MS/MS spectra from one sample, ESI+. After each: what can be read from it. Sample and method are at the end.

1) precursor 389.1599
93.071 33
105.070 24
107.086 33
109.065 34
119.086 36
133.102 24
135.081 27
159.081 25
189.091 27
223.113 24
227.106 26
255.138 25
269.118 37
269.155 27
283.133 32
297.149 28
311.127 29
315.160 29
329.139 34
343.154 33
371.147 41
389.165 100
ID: Ion formula C21H25O7+; adduct and structure open. Estimated probability 0.99. Retention time: 381 s.
Structure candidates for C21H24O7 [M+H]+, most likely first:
- 11,12-Epoxypukalide, C=C(C)C1CCC23OC2C(CC2(C)OC2c2cc(C(=O)OC)c(o2)C1)OC3=O, p=0.08
- COC1=CC(=O)C2CC3OC(=O)CC4C(C)=C(OC)C(=O)C(C2(C)C1=O)C34C, p=0.03
- Basiliolide B, C=CC1(C)CCC2C(C)(C(=O)OC)C3C=C4C=C(OC)OC(=O)C1C42OC3=O, p=0.03
- none of these, p=0.86
Peak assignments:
- 93.071 C7H9+
- 105.070 C8H9+
- 107.086 C8H11+
- 109.065 C7H9O+
- 119.086 C9H11+
- 135.081 C9H11O+
- 159.081 C11H11O+
- 189.091 C12H13O2+
- 223.113 C16H15O+
- 227.106 C15H15O2+
- 255.138 C17H19O2+
- 269.118 C17H17O3+
- 269.155 C18H21O2+
- 283.133 C18H19O3+
- 297.149 C19H21O3+ (C2H4O4 lost)
- 315.160 C19H23O4+ (C2H2O3 lost)
- 329.139 C19H21O5+ (C2H4O2 lost)
- 343.154 C20H23O5+ (CH2O2 lost)
- 389.165 C21H25O7+ (precursor)

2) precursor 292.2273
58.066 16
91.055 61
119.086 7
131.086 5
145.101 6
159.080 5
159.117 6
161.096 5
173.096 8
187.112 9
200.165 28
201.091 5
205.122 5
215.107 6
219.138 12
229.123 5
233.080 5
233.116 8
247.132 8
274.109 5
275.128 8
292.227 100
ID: C18H30NO2+; most likely C18H30NO2 as [M]+. No structure assigned. Estimated probability 0.85. Retention time: 375 s.
Structure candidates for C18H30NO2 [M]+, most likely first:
- C[N+](C)(CCCCCCCCC(=O)O)Cc1ccccc1 (in silico), p=0.17
- none of these, p=0.83
Peak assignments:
- 58.066 C3H8N+
- 91.055 C7H7+
- 119.086 C9H11+
- 131.086 C10H11+
- 145.101 C11H13+
- 159.080 C11H11O+
- 159.117 C12H15+
- 161.096 C11H13O+
- 200.165 C11H22NO2+ (C7H8 lost)
- 205.122 C13H17O2+ (C5H13N lost)
- 219.138 C14H19O2+ (C4H11N lost)
- 292.227 C18H30NO2+ (precursor)

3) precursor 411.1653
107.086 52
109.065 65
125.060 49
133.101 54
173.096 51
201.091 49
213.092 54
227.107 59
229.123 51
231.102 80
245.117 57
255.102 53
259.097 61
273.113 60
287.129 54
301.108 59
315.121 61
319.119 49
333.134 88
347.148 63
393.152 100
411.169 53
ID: C20H27O9+; most likely C20H26O9 as [M+H]+. No structure assigned. Estimated probability 0.95. Retention time: 374 s.
Peak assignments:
- 107.086 C8H11+
- 109.065 C7H9O+
- 125.060 C7H9O2+
- 173.096 C12H13O+
- 201.091 C13H13O2+
- 213.092 C14H13O2+
- 227.107 C15H15O2+
- 229.123 C15H17O2+
- 231.102 C14H15O3+
- 245.117 C15H17O3+
- 259.097 C15H15O4+
- 273.113 C16H17O4+
- 287.129 C17H19O4+
- 301.108 C17H17O5+
- 319.119 C17H19O6+ (C3H8O3 lost)
- 333.134 C18H21O6+ (C2H6O3 lost)
- 411.169 C20H27O9+ (precursor)

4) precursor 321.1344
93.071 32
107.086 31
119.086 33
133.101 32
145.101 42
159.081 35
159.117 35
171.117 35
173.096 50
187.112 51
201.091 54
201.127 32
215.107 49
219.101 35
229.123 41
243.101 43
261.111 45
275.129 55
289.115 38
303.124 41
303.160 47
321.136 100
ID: C17H21O6+; most likely C17H20O6 as [M+H]+. No structure assigned. Estimated probability 0.77. Retention time: 383 s.
Peak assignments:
- 93.071 C7H9+
- 107.086 C8H11+
- 119.086 C9H11+
- 145.101 C11H13+
- 159.081 C11H11O+
- 159.117 C12H15+
- 171.117 C13H15+
- 173.096 C12H13O+
- 187.112 C13H15O+
- 201.091 C13H13O2+
- 201.127 C14H17O+
- 215.107 C14H15O2+
- 229.123 C15H17O2+ (C2H4O4 lost)
- 275.129 C16H19O4+ (CH2O2 lost)
- 303.124 C17H19O5+ (H2O lost)
- 321.136 C17H21O6+ (precursor)

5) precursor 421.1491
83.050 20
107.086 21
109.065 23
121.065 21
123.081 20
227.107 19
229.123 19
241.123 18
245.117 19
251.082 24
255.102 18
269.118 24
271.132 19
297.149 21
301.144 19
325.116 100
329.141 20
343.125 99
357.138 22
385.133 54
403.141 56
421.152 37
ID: C21H25O9+; most likely C21H24O9 as [M+H]+. No structure assigned. Estimated probability 0.84. Retention time: 368 s.
Peak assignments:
- 83.050 C5H7O+
- 107.086 C8H11+
- 109.065 C7H9O+
- 121.065 C8H9O+
- 227.107 C15H15O2+
- 229.123 C15H17O2+
- 241.123 C16H17O2+
- 245.117 C15H17O3+
- 255.102 C16H15O3+
- 269.118 C17H17O3+
- 297.149 C19H21O3+
- 301.144 C18H21O4+
- 329.141 C19H21O5+ (C2H4O4 lost)
- 403.141 C21H23O8+ (H2O lost)
- 421.152 C21H25O9+ (precursor)

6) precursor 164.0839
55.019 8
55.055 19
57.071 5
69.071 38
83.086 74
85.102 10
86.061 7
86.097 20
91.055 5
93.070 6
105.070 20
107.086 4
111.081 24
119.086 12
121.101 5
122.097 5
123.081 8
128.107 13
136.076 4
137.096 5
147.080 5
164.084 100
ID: Precursor loses HCl to 128.107. Low-mass fragments fit 119.086 C9H11+, 107.086 C8H11+, 105.070 C8H9+, 93.070 C7H9+, 91.055 C7H7+, 86.097 C5H12N+, 86.061 C4H8NO+, 85.102 C6H13+, 83.086 C6H11+, 69.071 C5H9+, 57.071 C4H9+, 55.055 C4H7+, 55.019 C3H3O+. Often a marker: 86.097 (leucine or isoleucine immonium); isomers are possible. Retention time: 377 s.

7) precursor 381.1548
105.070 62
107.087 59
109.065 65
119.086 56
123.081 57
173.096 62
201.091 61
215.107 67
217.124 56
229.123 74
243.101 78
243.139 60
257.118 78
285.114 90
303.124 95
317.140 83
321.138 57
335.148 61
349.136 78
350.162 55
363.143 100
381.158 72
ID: Tentative composition C19H25O8+. Estimated probability 0.87. Retention time: 377 s.
Structure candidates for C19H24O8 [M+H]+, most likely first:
- 8-Oxodiacetoxyscirpenol, CC(=O)OCC12CC(=O)C(C)=CC1OC1C(O)C(OC(C)=O)C2(C)C12CO2, p=0.05
- CC(=O)OCC1=C2C(OC(C)=O)CC(C)C(=O)CCC3(C)OC3C2OC1=O, p=0.05
- none of these, p=0.90
Peak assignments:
- 105.070 C8H9+
- 107.087 C8H11+
- 109.065 C7H9O+
- 119.086 C9H11+
- 173.096 C12H13O+
- 201.091 C13H13O2+
- 215.107 C14H15O2+
- 217.124 C14H17O2+
- 229.123 C15H17O2+
- 243.101 C15H15O3+
- 243.139 C16H19O2+
- 257.118 C16H17O3+
- 285.114 C17H17O4+ (C2H8O4 lost)
- 303.124 C17H19O5+ (C2H6O3 lost)
- 317.140 C18H21O5+ (CH2O2 + H2O lost)
- 335.148 C18H23O6+ (CH2O2 lost)
- 381.158 C19H25O8+ (precursor)

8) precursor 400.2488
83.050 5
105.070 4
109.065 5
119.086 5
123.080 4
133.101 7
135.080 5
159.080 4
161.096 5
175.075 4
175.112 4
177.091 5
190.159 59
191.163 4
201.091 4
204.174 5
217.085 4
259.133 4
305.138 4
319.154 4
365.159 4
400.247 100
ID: Ranked ion formulas (unconfirmed): C24H34NO4+ (score 0.82, explains 83%). Top candidate: [M+H]+ of C24H33NO4. Assuming C24H34NO4+: fragments: 259.133 C16H19O3+, 201.091 C13H13O2+, 190.159 C13H20N+, 177.091 C11H13O2+, 175.112 C12H15O+, 175.075 C11H11O2+, 161.096 C11H13O+, 159.080 C11H11O+, 135.080 C9H11O+, 119.086 C9H11+, 109.065 C7H9O+, 105.070 C8H9+, 83.050 C5H7O+. Retention time: 375 s.

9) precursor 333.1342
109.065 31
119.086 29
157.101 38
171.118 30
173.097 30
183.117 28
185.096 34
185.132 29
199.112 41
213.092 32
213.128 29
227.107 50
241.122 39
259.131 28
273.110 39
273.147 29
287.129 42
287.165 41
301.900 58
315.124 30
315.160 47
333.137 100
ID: Ion formula C18H21O6+; adduct and structure open. Estimated probability 0.97. Retention time: 383 s.
Peak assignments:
- 109.065 C7H9O+
- 119.086 C9H11+
- 157.101 C12H13+
- 171.118 C13H15+
- 173.097 C12H13O+
- 183.117 C14H15+
- 185.096 C13H13O+
- 185.132 C14H17+
- 199.112 C14H15O+
- 213.092 C14H13O2+
- 213.128 C15H17O+
- 227.107 C15H15O2+
- 241.122 C16H17O2+ (C2H4O4 lost)
- 287.129 C17H19O4+ (CH2O2 lost)
- 315.124 C18H19O5+ (H2O lost)
- 333.137 C18H21O6+ (precursor)

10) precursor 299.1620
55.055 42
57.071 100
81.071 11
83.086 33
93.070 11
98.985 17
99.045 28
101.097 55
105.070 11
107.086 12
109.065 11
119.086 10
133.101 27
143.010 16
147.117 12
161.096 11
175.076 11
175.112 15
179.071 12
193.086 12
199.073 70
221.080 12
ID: [M+H]+ of C12H27O6P; probably Bis(2-butoxyethyl) hydrogen phosphate, CCCCOCCOP(=O)(O)OCCOCCCC or a near isomer. Class: Organic phosphoric acids and derivatives. Estimated probability 0.84. Retention time: 373 s.
Structure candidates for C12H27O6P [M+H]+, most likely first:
- Bis(2-butoxyethyl) hydrogen phosphate, CCCCOCCOP(=O)(O)OCCOCCCC, p=0.43
- none of these, p=0.57
Peak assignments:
- 55.055 C4H7+
- 57.071 C4H9+
- 81.071 C6H9+
- 83.086 C6H11+
- 93.070 C7H9+
- 98.985 H4O4P+
- 99.045 C5H7O2+
- 101.097 C6H13O+
- 105.070 C8H9+
- 107.086 C8H11+
- 109.065 C7H9O+
- 119.086 C9H11+
- 143.010 C2H8O5P+
- 147.117 C11H15+
- 161.096 C11H13O+
- 199.073 C6H16O5P+

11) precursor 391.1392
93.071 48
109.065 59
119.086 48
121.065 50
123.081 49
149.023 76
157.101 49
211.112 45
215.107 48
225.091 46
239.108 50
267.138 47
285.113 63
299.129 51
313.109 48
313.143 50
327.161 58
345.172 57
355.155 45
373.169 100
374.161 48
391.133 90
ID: Tentative composition C20H23O8+. Estimated probability 0.85. Retention time: 370 s.
Peak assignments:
- 93.071 C7H9+
- 109.065 C7H9O+
- 119.086 C9H11+
- 121.065 C8H9O+
- 149.023 C8H5O3+
- 157.101 C12H13+
- 211.112 C15H15O+
- 215.107 C14H15O2+
- 225.091 C15H13O2+
- 239.108 C16H15O2+
- 267.138 C18H19O2+
- 285.113 C17H17O4+
- 299.129 C18H19O4+ (C2H4O4 lost)
- 313.109 C18H17O5+ (C2H6O3 lost)

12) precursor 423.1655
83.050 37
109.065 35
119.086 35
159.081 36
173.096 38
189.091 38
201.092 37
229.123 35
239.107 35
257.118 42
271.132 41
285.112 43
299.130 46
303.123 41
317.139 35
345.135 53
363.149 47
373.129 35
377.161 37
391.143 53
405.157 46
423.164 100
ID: Tentative composition C21H27O9+. Estimated probability 0.90. Retention time: 369 s.
Peak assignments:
- 83.050 C5H7O+
- 109.065 C7H9O+
- 119.086 C9H11+
- 159.081 C11H11O+
- 173.096 C12H13O+
- 189.091 C12H13O2+
- 201.092 C13H13O2+
- 229.123 C15H17O2+
- 239.107 C16H15O2+
- 257.118 C16H17O3+
- 285.112 C17H17O4+
- 299.130 C18H19O4+
- 303.123 C17H19O5+
- 317.139 C18H21O5+
- 345.135 C19H21O6+ (C2H6O3 lost)
- 373.129 C20H21O7+ (CH6O2 lost)
- 377.161 C20H25O7+ (CH2O2 lost)
- 405.157 C21H25O8+ (H2O lost)
- 423.164 C21H27O9+ (precursor)

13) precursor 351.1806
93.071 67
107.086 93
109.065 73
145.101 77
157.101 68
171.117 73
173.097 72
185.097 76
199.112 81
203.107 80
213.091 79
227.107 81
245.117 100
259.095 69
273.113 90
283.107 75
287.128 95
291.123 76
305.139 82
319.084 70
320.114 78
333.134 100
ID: C19H27O6+; most likely C19H26O6 as [M+H]+. No structure assigned. Estimated probability 0.84. Retention time: 371 s.
Peak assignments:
- 93.071 C7H9+
- 107.086 C8H11+
- 109.065 C7H9O+
- 145.101 C11H13+
- 157.101 C12H13+
- 171.117 C13H15+
- 173.097 C12H13O+
- 185.097 C13H13O+
- 199.112 C14H15O+
- 203.107 C13H15O2+
- 273.113 C16H17O4+ (C3H10O2 lost)
- 287.128 C17H19O4+ (C2H8O2 lost)
- 291.123 C16H19O5+ (C3H8O lost)
- 305.139 C17H21O5+ (C2H6O lost)

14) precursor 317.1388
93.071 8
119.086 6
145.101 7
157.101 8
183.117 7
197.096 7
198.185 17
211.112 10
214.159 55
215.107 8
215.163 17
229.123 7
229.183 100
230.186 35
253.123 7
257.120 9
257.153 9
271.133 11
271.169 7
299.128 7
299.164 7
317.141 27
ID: Ion formula C18H21O5+; adduct and structure open. Retention time: 385 s.

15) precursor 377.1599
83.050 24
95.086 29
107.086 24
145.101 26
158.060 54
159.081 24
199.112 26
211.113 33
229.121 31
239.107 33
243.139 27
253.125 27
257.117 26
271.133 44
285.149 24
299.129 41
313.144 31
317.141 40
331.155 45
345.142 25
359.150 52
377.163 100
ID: C20H25O7+; most likely C20H24O7 as [M+H]+. No structure assigned. Estimated probability 0.88. Retention time: 368 s.
Peak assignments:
- 83.050 C5H7O+
- 95.086 C7H11+
- 107.086 C8H11+
- 145.101 C11H13+
- 159.081 C11H11O+
- 199.112 C14H15O+
- 211.113 C15H15O+
- 239.107 C16H15O2+
- 243.139 C16H19O2+
- 253.125 C17H17O2+
- 257.117 C16H17O3+
- 271.133 C17H19O3+
- 285.149 C18H21O3+ (C2H4O4 lost)
- 299.129 C18H19O4+ (C2H6O3 lost)
- 313.144 C19H21O4+ (CH2O2 + H2O lost)
- 317.141 C18H21O5+ (C2H4O2 lost)
- 331.155 C19H23O5+ (CH2O2 lost)
- 359.150 C20H23O6+ (H2O lost)
- 377.163 C20H25O7+ (precursor)

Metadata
Listed for the study as a whole: Synechococcus, environmental samples
Acquired on: Q Exactive
Method: Pos mode, MS2
Material: marine DOM
Dataset: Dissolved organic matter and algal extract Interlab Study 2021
Tags: Marine water, Phytoplankton
MassIVE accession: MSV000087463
